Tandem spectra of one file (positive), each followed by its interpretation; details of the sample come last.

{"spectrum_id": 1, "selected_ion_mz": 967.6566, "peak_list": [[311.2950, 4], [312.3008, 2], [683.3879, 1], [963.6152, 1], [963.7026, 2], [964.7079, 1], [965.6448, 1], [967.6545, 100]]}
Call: Best ion formula, uncertain: C48H96NaO17+. Another ion of the same compound would help confirm this. Retention 467 s.

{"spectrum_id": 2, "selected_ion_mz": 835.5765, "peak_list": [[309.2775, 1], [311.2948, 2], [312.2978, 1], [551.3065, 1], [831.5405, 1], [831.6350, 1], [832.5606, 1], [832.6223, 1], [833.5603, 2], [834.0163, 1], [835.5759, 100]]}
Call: The ion is C42H84NaO14+. Another ion of the same compound would help confirm this. Retention 469 s.

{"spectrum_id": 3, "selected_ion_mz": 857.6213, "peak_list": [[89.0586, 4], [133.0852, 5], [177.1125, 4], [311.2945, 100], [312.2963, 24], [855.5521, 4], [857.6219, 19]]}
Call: Best ion formula, uncertain: C44H89O15+. Another ion of the same compound would help confirm this. Retention 470 s.

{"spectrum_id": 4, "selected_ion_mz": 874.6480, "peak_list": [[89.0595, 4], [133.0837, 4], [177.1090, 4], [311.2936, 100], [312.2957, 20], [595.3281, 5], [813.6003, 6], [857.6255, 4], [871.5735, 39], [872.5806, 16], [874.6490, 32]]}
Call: Best ion formula, uncertain: C44H92NO15+. Retention 470 s.
Annotated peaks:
89.0595: C4H9O2+
311.2936: C20H39O2+
874.6490: C44H92NO15+ (precursor)
Candidates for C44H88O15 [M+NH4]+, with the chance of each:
CCCCCCCCCCCCCCCCCC(=O)OCCOCCOCCOCCOCCOCCOCCOCCOCCOCCOCCOCCOCCO (in silico) (19%)
none of these (81%)

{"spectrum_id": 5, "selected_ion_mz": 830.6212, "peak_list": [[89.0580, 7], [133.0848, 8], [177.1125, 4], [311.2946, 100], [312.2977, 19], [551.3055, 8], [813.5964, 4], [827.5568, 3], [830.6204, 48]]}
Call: Best ion formula, uncertain: C42H88NO14+. A better scan would help confirm this. Retention 470 s.

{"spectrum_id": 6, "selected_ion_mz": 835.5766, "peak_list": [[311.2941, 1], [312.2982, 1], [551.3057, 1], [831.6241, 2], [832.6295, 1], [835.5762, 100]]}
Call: Best ion formula, uncertain: C42H84NaO14+. Another ion of the same compound would help confirm this. Retention 471 s.

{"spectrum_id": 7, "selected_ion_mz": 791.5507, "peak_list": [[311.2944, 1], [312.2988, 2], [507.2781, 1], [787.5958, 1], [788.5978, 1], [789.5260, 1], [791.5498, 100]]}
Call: Best ion formula, uncertain: C40H80NaO13+. Another ion of the same compound would help confirm this. Retention 471 s.

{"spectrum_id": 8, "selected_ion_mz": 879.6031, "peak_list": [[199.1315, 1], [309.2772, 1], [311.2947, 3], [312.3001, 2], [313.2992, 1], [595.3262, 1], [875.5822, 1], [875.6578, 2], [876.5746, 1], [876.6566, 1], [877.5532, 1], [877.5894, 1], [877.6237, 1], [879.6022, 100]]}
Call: Best ion formula, uncertain: C44H88NaO15+. Another ion of the same compound would help confirm this. Retention 471 s.

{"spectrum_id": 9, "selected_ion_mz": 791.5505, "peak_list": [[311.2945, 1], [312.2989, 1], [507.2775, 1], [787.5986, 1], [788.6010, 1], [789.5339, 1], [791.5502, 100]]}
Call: Best ion formula, uncertain: C41H80N2O10P+. A better scan would help confirm this. Retention 472 s.

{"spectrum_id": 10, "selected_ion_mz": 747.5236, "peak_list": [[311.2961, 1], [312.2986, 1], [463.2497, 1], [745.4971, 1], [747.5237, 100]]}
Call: Best ion formula, uncertain: C38H76NaO12+. A better scan would help confirm this. Retention 472 s.

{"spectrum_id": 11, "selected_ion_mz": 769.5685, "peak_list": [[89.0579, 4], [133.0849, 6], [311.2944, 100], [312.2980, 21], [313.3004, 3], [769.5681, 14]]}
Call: [M+H]+ of C40H80O13; a weak lead is CCCCCCCCCCCCCCCCCC(=O)OCCOCCOCCOCCOCCOCCOCCOCCOCCOCCOCCO or something close to it. Retention 472 s.
Annotated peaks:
133.0849: C6H13O3+
311.2944: C20H39O2+
769.5681: C40H81O13+ (precursor)
Candidates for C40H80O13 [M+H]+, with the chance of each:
CCCCCCCCCCCCCCCCCC(=O)OCCOCCOCCOCCOCCOCCOCCOCCOCCOCCOCCO (66%)
none of these (34%)

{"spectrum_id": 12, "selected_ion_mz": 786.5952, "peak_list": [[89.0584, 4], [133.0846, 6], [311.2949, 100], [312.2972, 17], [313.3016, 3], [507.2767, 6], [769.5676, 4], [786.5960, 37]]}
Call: Best ion formula, uncertain: C40H84NO13+. Another ion of the same compound would help confirm this. Retention 472 s.

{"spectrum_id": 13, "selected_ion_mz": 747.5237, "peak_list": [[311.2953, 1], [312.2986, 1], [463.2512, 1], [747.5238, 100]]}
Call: Best ion formula, uncertain: C38H76NaO12+. A better scan would help confirm this. Retention 473 s.

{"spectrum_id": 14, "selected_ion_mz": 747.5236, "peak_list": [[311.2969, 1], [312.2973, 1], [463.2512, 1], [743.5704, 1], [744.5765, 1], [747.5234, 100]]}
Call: [M+Na]+ of C38H76O12; a weak lead is CCCCCCCCCCCCCCCCCC(=O)OCCOCCOCCOCCOCCOCCOCCOCCOCCOCCO or something close to it. Retention 473 s.

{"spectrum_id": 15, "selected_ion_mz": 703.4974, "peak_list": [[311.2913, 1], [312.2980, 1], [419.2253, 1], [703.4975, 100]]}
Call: Best ion formula, uncertain: C36H72NaO11+. A better scan would help confirm this. Retention 475 s.

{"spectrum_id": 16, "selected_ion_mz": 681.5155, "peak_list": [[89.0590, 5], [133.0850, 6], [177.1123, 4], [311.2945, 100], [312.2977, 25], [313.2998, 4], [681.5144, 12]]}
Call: The ion is C36H73O11+. Retention 475 s.

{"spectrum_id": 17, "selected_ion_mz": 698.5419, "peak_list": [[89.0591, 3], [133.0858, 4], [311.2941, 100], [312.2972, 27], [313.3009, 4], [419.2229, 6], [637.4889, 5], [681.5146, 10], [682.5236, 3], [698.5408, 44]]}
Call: Likely CCCCCCCCCCCCCCCCCC(=O)OCCOCCOCCOCCOCCOCCOCCOCCOCCO or a close isomer (C36H72O11, [M+NH4]+). Likely class: Fatty Acyls. Retention 476 s.
Annotated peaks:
133.0858: C6H13O3+
311.2941: C20H39O2+
681.5146: C36H73O11+ (NH3 lost)
698.5408: C36H76NO11+ (precursor)
Candidates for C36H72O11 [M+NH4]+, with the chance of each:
CCCCCCCCCCCCCCCCCC(=O)OCCOCCOCCOCCOCCOCCOCCOCCOCCO (70%)
none of these (30%)

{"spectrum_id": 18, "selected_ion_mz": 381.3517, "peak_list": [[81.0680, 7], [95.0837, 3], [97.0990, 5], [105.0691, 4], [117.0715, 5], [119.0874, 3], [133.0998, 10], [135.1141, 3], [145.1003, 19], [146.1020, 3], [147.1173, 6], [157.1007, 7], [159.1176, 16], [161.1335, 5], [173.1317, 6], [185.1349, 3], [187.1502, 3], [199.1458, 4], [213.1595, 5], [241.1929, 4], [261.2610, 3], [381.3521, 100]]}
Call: The ion is C28H45+. A better scan would help confirm this. Retention 480 s.

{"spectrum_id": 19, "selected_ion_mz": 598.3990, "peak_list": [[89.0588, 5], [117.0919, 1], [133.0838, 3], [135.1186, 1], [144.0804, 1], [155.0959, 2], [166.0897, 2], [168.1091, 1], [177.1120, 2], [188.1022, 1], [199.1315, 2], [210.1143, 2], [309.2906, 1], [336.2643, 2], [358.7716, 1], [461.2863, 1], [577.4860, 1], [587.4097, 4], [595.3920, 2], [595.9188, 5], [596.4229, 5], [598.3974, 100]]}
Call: By mass alone: 144.0804 C10H10N+, 89.0588 C4H9O2+. No confident formula. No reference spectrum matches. Retention 482 s.

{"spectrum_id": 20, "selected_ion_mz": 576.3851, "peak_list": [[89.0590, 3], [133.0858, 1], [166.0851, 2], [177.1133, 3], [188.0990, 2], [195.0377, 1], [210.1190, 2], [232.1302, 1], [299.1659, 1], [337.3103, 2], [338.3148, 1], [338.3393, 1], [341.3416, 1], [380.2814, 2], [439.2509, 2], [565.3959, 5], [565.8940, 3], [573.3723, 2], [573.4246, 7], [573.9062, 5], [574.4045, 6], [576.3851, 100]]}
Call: By mass alone: 133.0858 C6H13O3+, 89.0590 C4H9O2+. No confident formula. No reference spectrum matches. Retention 483 s.

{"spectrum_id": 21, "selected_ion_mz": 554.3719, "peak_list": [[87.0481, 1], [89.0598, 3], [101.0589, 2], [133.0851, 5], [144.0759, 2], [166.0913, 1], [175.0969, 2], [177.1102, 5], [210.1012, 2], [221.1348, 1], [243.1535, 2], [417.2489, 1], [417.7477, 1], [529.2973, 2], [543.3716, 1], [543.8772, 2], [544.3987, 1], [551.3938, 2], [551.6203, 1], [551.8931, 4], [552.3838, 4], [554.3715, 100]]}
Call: By mass alone: 144.0759 C5H10N3O2+, 133.0851 C6H13O3+, 89.0598 C4H9O2+. No confident formula. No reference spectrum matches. Retention 483 s.

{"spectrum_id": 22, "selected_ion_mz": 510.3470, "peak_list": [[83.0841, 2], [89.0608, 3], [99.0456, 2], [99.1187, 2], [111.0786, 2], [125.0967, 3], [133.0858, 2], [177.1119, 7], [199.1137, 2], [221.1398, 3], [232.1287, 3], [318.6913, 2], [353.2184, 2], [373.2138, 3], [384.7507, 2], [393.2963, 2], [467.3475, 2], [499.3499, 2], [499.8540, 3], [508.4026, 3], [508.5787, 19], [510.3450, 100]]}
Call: Best ion formula, uncertain: C25H54NO5P2+. A better scan would help confirm this. Retention 486 s.
